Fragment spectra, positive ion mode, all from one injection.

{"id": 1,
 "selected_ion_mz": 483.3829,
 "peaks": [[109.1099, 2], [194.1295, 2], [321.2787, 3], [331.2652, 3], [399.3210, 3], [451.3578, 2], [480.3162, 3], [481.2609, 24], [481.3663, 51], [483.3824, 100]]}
Tentative composition C30H52NaO3+. A better scan would help confirm this. Elutes at 8.1 min.

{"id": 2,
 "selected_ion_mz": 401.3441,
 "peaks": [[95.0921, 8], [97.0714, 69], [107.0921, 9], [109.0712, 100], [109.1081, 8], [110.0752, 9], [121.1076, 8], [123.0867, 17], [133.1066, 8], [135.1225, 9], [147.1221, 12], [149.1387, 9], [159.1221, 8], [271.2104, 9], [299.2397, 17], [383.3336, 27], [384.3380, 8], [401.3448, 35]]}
Likely formula C27H44O2 ([M+H]+, ion C27H45O2+). Much of the strong signal is not assigned to this ion. Elutes at 8.2 min.

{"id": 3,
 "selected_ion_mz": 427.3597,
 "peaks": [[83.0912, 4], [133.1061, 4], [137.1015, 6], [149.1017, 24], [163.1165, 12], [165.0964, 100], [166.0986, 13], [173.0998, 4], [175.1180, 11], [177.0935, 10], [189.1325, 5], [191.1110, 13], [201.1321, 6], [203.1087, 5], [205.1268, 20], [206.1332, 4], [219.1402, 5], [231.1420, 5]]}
Ion formula C29H47O2+; adduct and structure open. A better scan would help confirm this. Much of the strong signal is not assigned to this ion. Elutes at 8.3 min.

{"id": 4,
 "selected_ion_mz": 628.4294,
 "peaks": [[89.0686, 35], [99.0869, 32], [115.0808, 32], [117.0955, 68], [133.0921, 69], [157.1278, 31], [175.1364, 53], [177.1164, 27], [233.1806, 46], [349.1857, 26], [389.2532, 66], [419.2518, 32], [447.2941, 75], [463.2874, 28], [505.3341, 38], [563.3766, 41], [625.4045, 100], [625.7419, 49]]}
Likely siloxane background ion. A better scan would help confirm this. Confidence 0.93. Elutes at 9.0 min.

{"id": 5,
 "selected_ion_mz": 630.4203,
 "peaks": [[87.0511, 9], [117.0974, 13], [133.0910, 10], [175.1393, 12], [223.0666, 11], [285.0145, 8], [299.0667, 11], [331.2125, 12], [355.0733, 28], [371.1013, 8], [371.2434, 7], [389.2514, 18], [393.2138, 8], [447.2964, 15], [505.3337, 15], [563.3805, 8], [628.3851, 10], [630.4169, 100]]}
Likely siloxane background ion. A better scan would help confirm this. Confidence 0.93. Elutes at 9.1 min.

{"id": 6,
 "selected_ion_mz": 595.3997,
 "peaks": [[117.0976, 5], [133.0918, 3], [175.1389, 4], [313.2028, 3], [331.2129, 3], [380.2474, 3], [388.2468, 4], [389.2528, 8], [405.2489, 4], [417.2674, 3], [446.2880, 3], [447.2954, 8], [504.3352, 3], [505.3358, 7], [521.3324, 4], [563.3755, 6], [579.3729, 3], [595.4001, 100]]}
Losses from the precursor: CH4O to 563.3755, C3H9NO2 to 504.3352. Elutes at 9.5 min.

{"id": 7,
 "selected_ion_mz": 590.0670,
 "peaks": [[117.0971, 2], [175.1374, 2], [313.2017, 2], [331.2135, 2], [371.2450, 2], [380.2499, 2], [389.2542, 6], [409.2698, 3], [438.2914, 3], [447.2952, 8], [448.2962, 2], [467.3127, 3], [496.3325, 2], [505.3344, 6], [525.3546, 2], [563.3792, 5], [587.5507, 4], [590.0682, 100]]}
Likely inorganic or metal-containing ion. A better scan would help confirm this. Confidence 0.78. Elutes at 10.1 min.

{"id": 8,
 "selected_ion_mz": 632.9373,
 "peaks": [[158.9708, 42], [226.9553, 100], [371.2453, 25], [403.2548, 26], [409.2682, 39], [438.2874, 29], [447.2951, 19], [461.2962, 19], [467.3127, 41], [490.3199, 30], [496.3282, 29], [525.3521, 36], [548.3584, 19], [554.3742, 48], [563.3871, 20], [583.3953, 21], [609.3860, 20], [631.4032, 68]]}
Likely inorganic or metal-containing ion. A better scan would help confirm this. Confidence 0.76. Elutes at 11.9 min.

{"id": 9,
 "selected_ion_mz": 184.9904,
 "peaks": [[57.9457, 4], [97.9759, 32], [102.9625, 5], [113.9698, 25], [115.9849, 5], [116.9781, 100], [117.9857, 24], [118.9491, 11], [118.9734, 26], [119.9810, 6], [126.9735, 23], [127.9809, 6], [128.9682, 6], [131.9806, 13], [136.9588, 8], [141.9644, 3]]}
Likely inorganic or metal-containing ion. Confidence 0.80. Elutes at 12.4 min.

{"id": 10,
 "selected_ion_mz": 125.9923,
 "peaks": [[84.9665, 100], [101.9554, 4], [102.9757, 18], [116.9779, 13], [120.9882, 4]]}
Likely inorganic or metal-containing ion. Confidence 0.80. Elutes at 12.4 min.

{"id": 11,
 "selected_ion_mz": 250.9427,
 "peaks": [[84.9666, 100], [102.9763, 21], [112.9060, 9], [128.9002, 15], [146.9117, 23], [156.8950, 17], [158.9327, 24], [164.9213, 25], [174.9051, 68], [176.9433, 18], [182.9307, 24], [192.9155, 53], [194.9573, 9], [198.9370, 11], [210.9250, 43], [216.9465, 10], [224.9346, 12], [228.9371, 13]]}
Likely inorganic or metal-containing ion. Confidence 0.80. Elutes at 12.5 min.

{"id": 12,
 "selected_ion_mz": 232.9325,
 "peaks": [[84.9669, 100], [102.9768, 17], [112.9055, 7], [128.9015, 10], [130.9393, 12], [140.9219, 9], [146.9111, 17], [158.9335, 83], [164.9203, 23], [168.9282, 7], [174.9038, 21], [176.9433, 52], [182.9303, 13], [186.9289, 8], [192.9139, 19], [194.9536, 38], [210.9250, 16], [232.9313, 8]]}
Likely inorganic or metal-containing ion. Confidence 0.80. Elutes at 12.5 min.

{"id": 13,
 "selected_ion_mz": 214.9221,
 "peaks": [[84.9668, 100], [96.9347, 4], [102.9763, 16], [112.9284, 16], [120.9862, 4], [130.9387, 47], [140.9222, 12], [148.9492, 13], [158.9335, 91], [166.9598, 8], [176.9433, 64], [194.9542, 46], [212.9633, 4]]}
Likely inorganic or metal-containing ion. Confidence 0.80. Elutes at 12.5 min.

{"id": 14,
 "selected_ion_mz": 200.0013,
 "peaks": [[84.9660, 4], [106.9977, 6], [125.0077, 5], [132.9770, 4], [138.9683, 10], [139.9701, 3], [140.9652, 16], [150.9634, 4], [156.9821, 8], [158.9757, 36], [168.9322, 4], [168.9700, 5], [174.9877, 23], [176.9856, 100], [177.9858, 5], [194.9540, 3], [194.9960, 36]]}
Likely inorganic or metal-containing ion. Confidence 0.80. Elutes at 12.5 min.

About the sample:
Species: Mus musculus
Acquired on: impact
Latitude and longitude as deposited: 32.84 N, 117.26 W
Infection phase: post
Material: feces
Health: Chagas disease (infected)
Extract: 50% methanol
Time: day 17 post-infection
Method: LC-MS C18 positive ESI, maXis Impact
Treatment: Trypanosoma cruzi infection (CL+Luc)
